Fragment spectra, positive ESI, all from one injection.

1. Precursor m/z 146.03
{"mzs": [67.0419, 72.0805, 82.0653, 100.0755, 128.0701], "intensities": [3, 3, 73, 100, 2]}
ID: Formula: undetermined. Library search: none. RT 10.6 min.

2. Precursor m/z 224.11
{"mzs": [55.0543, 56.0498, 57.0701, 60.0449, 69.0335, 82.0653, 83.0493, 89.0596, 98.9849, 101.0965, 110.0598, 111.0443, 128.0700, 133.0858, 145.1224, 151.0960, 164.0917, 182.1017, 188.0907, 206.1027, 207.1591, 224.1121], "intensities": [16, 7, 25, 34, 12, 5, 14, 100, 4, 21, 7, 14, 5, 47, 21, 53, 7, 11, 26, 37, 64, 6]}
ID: Low-mass fragments fit 110.0598 C6H8NO+, 83.0493 C5H7O+, 69.0335 C4H5O+, 60.0449 C2H6NO+, 57.0701 C4H9+, 56.0498 C3H6N+, 55.0543 C4H7+. Formula: undetermined. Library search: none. RT 10.7 min.

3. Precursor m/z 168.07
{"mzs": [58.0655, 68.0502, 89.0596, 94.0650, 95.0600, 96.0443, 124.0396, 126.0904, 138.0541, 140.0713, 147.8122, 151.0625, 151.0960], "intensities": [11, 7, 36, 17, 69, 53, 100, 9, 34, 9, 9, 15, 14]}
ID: Low-mass fragments fit 95.0600 C5H7N2+, 94.0650 C6H8N+, 89.0596 C4H9O2+, 58.0655 C3H8N+. Often a marker: 89.0596 (polyethylene glycol unit); isomers are possible. Formula: undetermined. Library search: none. RT 10.6 min.

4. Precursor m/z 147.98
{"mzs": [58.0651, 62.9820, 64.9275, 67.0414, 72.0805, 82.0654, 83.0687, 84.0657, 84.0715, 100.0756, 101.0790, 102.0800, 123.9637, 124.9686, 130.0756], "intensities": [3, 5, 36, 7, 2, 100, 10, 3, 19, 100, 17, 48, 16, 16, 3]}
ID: Likely inorganic or metal-containing ion. This scan alone may not settle the call. Estimated probability 0.78. RT 10.7 min.

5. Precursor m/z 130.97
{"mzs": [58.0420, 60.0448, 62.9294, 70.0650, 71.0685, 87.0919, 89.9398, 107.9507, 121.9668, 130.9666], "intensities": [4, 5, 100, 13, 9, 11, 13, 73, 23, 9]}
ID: Likely inorganic or metal-containing ion. Estimated probability 0.80. RT 10.7 min.

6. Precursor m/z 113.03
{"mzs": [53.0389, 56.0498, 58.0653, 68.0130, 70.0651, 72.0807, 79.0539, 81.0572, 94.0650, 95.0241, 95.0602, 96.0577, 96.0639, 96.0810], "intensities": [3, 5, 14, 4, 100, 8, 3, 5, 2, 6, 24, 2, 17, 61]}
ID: Formula: undetermined. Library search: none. RT 10.7 min.

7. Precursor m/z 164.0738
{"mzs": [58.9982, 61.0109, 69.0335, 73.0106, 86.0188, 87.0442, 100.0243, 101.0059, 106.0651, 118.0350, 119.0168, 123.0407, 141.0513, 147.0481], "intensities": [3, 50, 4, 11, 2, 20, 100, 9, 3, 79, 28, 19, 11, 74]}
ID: Low-mass fragments fit 87.0442 C4H7O2+. Formula: undetermined. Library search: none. RT 10.7 min.

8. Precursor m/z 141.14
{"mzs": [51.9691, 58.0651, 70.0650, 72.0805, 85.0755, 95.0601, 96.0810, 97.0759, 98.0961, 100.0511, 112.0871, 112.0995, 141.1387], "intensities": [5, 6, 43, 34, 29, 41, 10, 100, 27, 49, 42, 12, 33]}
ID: Low-mass fragments fit 98.0961 C6H12N+, 97.0759 C5H9N2+, 96.0810 C6H10N+, 72.0805 C4H10N+, 70.0650 C4H8N+, 58.0651 C3H8N+. Often a marker: 70.0650 (proline immonium); isomers are possible. Formula: undetermined. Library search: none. RT 10.7 min.

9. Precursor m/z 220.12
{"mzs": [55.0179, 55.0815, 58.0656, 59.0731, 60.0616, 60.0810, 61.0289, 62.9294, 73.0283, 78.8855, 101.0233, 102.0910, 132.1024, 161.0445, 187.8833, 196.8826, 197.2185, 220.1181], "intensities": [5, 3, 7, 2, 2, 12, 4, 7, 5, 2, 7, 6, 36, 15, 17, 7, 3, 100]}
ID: Low-mass fragments fit 132.1024 C6H14NO2+, 102.0910 C5H12NO+, 61.0289 C2H5O2+, 60.0810 C3H10N+, 58.0656 C3H8N+, 55.0179 C3H3O+. Formula: undetermined. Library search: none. RT 10.7 min.

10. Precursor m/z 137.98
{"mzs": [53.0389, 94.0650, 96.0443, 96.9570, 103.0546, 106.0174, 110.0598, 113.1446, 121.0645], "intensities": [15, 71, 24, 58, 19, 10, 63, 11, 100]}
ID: Formula: undetermined. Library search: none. RT 10.7 min.

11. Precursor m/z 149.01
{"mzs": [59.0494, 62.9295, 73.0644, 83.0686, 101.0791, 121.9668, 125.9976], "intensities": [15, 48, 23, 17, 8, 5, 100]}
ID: Formula: undetermined. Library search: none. RT 10.7 min.

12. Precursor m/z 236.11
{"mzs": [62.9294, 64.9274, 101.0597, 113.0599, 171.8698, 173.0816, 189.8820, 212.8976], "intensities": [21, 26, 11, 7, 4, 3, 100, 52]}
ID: Likely inorganic or metal-containing ion. Estimated probability 0.80. RT 10.6 min.

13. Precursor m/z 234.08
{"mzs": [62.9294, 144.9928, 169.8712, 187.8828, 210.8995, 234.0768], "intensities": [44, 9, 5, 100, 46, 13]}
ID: Likely inorganic or metal-containing ion. Estimated probability 0.80. RT 10.7 min.

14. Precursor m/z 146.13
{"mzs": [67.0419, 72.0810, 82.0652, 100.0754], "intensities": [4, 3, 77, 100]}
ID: Low-mass fragments fit 100.0754 C5H10NO+. Formula: undetermined. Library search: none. RT 10.7 min.

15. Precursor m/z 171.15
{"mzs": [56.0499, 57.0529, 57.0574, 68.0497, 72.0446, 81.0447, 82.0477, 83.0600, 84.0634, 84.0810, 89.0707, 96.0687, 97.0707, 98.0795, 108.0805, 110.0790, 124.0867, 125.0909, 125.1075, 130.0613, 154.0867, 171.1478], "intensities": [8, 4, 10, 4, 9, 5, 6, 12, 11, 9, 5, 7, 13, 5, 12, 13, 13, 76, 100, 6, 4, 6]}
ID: Low-mass fragments fit 125.1075 C7H13N2+, 84.0810 C5H10N+, 83.0600 C4H7N2+, 72.0446 C3H6NO+, 56.0499 C3H6N+. Formula: undetermined. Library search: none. RT 10.7 min.

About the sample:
Sample origin: Homo sapiens
MS platform: Q Exactive
Extract: chloroform/methanol/water (1:3:1)
Smoking: NonSmoker
Clinical group: resistant hypertension patients
Material: urine
Method: pHILIC, Q Exactive, positive mode MS/MS
Study: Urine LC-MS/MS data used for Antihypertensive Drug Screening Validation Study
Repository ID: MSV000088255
